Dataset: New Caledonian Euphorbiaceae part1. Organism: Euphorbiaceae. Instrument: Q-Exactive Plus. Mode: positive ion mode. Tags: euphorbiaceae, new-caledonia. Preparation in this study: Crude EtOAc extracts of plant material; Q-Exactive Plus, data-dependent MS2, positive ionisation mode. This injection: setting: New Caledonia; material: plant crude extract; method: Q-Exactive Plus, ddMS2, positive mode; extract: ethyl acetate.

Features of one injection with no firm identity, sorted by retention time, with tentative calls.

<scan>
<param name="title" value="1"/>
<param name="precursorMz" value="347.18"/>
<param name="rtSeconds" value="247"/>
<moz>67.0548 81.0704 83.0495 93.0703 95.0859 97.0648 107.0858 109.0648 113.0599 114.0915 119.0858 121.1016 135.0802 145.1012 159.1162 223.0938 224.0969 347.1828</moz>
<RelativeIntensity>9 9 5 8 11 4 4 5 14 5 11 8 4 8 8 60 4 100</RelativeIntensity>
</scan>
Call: Low-mass fragments fit 119.0858 C9H11+, 107.0858 C8H11+, 95.0859 C7H11+, 93.0703 C7H9+, 83.0495 C5H7O+, 81.0704 C6H9+, 67.0548 C5H7+. No formula scored well. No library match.

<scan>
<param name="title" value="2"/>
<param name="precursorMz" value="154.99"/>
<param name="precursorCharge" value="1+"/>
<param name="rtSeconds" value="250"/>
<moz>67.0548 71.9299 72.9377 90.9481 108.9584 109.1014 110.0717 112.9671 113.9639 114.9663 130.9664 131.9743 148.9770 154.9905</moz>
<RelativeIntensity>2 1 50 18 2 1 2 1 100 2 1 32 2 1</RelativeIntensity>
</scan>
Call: Reads as inorganic or metal-containing ion.

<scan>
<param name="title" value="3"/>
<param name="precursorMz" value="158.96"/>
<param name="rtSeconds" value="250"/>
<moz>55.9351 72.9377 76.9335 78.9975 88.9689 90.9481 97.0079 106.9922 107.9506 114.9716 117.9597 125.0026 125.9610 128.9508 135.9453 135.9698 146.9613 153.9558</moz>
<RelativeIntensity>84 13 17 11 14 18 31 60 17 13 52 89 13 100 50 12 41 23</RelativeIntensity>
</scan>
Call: Reads as inorganic or metal-containing ion.

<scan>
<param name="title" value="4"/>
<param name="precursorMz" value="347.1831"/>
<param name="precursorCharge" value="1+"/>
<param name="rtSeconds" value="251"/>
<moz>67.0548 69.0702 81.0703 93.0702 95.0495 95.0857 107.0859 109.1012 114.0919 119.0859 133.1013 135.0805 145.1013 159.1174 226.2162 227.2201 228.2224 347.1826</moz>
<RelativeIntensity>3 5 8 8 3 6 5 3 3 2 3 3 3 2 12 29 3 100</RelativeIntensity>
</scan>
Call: Low-mass fragments fit 119.0859 C9H11+, 114.0919 C6H12NO+, 109.1012 C8H13+, 107.0859 C8H11+, 95.0857 C7H11+, 95.0495 C6H7O+, 93.0702 C7H9+, 81.0703 C6H9+, 69.0702 C5H9+, 67.0548 C5H7+. No formula scored well. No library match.

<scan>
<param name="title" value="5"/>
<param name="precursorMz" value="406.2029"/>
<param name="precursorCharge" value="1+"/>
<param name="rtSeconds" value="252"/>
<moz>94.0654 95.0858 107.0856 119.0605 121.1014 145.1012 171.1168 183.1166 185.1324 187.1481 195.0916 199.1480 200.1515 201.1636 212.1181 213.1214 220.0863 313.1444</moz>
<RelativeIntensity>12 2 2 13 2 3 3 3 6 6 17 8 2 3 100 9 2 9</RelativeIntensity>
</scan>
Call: Low-mass fragments fit 119.0605 C7H7N2+, 94.0654 C6H8N+. No formula scored well. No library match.

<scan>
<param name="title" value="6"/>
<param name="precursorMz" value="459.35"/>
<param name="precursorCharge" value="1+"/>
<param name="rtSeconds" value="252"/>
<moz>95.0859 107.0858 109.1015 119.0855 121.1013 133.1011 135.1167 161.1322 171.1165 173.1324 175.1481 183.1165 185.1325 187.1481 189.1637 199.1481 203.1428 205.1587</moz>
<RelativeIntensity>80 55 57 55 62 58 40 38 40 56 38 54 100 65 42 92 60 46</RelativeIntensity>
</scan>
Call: Low-mass fragments fit 173.1324 C13H17+, 171.1165 C13H15+, 161.1322 C12H17+, 119.0855 C9H11+, 109.1015 C8H13+, 107.0858 C8H11+, 95.0859 C7H11+. No formula scored well. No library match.

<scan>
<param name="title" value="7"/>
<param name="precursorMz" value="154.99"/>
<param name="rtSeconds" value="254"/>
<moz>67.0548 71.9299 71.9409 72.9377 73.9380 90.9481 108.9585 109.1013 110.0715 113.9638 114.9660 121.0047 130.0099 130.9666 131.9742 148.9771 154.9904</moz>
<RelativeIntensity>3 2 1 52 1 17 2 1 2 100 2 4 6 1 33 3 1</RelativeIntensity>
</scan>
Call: Reads as inorganic or metal-containing ion.

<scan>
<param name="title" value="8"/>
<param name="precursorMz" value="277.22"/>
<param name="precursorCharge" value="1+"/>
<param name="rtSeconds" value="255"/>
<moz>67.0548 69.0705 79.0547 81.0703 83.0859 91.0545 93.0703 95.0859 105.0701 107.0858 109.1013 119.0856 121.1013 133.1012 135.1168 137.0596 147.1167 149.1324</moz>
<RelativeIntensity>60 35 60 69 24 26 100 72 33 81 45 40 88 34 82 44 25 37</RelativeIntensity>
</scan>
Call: Low-mass fragments fit 69.0705 C5H9+, 67.0548 C5H7+. No formula scored well. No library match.

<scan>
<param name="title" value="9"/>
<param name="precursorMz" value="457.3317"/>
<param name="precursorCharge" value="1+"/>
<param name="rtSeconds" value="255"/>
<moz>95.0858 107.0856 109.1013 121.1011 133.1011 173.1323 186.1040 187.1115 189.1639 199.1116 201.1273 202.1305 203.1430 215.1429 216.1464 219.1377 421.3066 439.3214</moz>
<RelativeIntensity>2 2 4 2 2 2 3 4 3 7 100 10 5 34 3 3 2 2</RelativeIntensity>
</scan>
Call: No formula scored well. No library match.

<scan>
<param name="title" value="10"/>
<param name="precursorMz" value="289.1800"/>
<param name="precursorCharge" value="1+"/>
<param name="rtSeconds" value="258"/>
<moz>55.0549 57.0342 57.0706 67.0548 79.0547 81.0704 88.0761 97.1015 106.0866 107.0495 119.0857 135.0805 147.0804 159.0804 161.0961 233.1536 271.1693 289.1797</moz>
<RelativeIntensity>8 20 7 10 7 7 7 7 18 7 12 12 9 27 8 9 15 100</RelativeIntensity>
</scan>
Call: Low-mass fragments fit 119.0857 C9H11+, 107.0495 C7H7O+, 97.1015 C7H13+, 88.0761 C4H10NO+, 81.0704 C6H9+, 79.0547 C6H7+, 67.0548 C5H7+, 57.0706 C4H9+, 57.0342 C3H5O+, 55.0549 C4H7+. No formula scored well. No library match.

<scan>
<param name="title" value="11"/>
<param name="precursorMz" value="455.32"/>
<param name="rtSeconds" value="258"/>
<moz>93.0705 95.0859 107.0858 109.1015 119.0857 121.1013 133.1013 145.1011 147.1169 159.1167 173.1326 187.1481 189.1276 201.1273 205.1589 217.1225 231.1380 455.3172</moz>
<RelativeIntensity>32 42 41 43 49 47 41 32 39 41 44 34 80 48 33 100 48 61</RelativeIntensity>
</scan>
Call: Low-mass fragments fit 173.1326 C13H17+, 119.0857 C9H11+, 109.1015 C8H13+, 107.0858 C8H11+, 95.0859 C7H11+, 93.0705 C7H9+. No formula scored well. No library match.

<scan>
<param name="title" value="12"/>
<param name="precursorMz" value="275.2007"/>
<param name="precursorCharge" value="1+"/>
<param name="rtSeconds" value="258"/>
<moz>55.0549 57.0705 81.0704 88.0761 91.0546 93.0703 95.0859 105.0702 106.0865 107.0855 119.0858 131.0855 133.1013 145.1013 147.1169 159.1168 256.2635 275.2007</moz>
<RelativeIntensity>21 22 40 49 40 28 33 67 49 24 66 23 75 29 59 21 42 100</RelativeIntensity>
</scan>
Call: Low-mass fragments fit 131.0855 C10H11+, 119.0858 C9H11+, 107.0855 C8H11+, 105.0702 C8H9+, 95.0859 C7H11+, 93.0703 C7H9+, 91.0546 C7H7+, 81.0704 C6H9+, 57.0705 C4H9+, 55.0549 C4H7+. Possible markers: 91.0546 (benzyl or tropylium). No formula scored well. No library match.

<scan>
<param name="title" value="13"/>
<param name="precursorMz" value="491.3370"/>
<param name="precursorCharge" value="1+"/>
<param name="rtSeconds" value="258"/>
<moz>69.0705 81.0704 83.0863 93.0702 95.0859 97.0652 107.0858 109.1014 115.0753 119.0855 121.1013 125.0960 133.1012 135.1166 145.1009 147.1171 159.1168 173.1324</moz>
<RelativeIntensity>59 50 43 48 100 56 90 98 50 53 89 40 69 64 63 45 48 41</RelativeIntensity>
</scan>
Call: Low-mass fragments fit 173.1324 C13H17+, 119.0855 C9H11+, 109.1014 C8H13+, 107.0858 C8H11+, 97.0652 C6H9O+, 95.0859 C7H11+, 93.0702 C7H9+, 83.0863 C6H11+, 81.0704 C6H9+, 69.0705 C5H9+. No formula scored well. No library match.

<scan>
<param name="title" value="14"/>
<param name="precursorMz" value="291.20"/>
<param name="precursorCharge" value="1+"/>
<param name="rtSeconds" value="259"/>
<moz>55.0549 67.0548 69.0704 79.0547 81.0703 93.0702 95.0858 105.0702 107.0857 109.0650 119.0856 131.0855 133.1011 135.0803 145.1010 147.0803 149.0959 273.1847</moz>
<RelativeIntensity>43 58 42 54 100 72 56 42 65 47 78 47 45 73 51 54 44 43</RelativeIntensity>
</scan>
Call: Low-mass fragments fit 81.0703 C6H9+, 79.0547 C6H7+, 69.0704 C5H9+, 67.0548 C5H7+, 55.0549 C4H7+. No formula scored well. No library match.

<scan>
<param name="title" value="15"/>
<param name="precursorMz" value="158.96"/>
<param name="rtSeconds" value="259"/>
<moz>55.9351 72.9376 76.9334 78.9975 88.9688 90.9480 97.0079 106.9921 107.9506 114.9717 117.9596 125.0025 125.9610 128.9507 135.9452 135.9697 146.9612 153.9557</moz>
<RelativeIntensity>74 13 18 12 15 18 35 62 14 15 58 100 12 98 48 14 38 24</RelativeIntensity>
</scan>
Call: Reads as inorganic or metal-containing ion.

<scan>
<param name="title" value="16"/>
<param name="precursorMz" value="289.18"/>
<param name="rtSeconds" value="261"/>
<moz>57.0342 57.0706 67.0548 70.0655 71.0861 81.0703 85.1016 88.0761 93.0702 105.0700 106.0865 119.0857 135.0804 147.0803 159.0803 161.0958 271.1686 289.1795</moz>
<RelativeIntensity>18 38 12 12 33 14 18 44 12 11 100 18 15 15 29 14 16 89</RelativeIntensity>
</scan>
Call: Low-mass fragments fit 119.0857 C9H11+, 105.0700 C8H9+, 93.0702 C7H9+, 88.0761 C4H10NO+, 85.1016 C6H13+, 81.0703 C6H9+, 71.0861 C5H11+, 70.0655 C4H8N+, 67.0548 C5H7+, 57.0706 C4H9+, 57.0342 C3H5O+. No formula scored well. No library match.

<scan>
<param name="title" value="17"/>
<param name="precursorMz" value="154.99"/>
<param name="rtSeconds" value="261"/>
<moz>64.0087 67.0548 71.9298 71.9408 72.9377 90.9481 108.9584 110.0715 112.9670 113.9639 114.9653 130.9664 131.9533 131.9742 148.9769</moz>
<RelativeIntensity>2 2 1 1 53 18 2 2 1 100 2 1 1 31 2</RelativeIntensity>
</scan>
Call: Reads as inorganic or metal-containing ion.

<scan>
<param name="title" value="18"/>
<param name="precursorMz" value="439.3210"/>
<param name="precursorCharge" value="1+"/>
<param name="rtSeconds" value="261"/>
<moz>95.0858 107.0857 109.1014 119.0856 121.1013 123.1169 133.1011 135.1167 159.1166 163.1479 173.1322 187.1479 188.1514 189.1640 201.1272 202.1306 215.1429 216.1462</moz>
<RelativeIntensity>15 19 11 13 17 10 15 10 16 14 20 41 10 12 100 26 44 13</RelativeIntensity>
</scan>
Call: Low-mass fragments fit 173.1322 C13H17+, 163.1479 C12H19+, 119.0856 C9H11+, 109.1014 C8H13+, 107.0857 C8H11+, 95.0858 C7H11+. No formula scored well. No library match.

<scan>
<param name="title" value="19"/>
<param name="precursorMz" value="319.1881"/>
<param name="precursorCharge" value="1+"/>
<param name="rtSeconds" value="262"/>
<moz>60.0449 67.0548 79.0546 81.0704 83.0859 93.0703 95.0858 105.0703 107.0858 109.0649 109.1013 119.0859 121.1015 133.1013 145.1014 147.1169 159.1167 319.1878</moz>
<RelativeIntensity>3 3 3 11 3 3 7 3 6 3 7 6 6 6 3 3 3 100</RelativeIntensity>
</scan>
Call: Low-mass fragments fit 119.0859 C9H11+, 109.1013 C8H13+, 107.0858 C8H11+, 105.0703 C8H9+, 95.0858 C7H11+, 93.0703 C7H9+, 83.0859 C6H11+, 81.0704 C6H9+, 79.0546 C6H7+, 67.0548 C5H7+, 60.0449 C2H6NO+. No formula scored well. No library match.

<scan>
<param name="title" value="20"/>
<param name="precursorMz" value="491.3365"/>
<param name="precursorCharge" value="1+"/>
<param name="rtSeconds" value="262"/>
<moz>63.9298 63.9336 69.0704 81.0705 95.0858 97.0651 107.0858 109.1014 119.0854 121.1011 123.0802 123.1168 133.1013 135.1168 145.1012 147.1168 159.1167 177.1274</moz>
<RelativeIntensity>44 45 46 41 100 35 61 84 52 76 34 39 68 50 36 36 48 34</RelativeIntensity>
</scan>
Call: Low-mass fragments fit 119.0854 C9H11+, 109.1014 C8H13+, 107.0858 C8H11+, 97.0651 C6H9O+, 95.0858 C7H11+, 81.0705 C6H9+, 69.0704 C5H9+. No formula scored well. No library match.

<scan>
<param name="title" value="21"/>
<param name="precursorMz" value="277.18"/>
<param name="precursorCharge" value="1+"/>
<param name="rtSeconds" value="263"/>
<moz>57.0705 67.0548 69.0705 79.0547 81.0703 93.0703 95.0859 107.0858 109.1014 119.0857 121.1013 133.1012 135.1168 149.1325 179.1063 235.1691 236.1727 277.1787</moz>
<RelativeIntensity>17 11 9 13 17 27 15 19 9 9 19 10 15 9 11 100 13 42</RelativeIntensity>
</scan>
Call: Low-mass fragments fit 149.1325 C11H17+, 119.0857 C9H11+, 109.1014 C8H13+, 107.0858 C8H11+, 95.0859 C7H11+, 93.0703 C7H9+, 81.0703 C6H9+, 79.0547 C6H7+, 69.0705 C5H9+, 67.0548 C5H7+, 57.0705 C4H9+. No formula scored well. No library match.

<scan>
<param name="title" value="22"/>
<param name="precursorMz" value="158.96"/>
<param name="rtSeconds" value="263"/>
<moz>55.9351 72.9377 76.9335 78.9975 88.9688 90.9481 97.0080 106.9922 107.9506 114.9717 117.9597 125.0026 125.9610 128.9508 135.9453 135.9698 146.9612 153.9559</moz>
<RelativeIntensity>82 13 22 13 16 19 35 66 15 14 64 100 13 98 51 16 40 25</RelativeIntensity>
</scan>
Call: Probably not a sample metabolite as such: calcium adduct ion, CaC4H2NO2Na+.

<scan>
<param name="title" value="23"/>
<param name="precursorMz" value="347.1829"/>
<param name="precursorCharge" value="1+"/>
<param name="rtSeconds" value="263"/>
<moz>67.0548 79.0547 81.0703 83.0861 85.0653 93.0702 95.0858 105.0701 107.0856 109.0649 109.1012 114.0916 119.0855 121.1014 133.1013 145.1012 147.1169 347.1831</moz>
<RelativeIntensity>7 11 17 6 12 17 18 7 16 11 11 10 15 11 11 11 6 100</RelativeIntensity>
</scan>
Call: Low-mass fragments fit 119.0855 C9H11+, 109.1012 C8H13+, 107.0856 C8H11+, 105.0701 C8H9+, 95.0858 C7H11+, 93.0702 C7H9+, 85.0653 C5H9O+, 83.0861 C6H11+, 81.0703 C6H9+, 79.0547 C6H7+, 67.0548 C5H7+. No formula scored well. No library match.

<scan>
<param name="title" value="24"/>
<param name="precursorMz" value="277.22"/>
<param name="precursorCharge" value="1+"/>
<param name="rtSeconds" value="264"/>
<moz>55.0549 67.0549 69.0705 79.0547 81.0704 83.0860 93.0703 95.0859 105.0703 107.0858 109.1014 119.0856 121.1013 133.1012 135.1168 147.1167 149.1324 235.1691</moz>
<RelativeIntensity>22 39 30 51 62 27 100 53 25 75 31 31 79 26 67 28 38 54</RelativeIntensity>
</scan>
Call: Low-mass fragments fit 69.0705 C5H9+, 67.0549 C5H7+, 55.0549 C4H7+. No formula scored well. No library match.

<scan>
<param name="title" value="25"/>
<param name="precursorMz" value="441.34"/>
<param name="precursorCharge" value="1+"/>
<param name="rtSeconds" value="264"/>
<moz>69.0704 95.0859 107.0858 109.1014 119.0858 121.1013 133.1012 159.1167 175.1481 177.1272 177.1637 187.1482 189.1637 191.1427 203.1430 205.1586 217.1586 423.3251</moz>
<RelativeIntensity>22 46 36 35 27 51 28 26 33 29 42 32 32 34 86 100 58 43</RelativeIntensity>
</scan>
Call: Low-mass fragments fit 119.0858 C9H11+, 109.1014 C8H13+, 107.0858 C8H11+, 95.0859 C7H11+, 69.0704 C5H9+. No formula scored well. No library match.
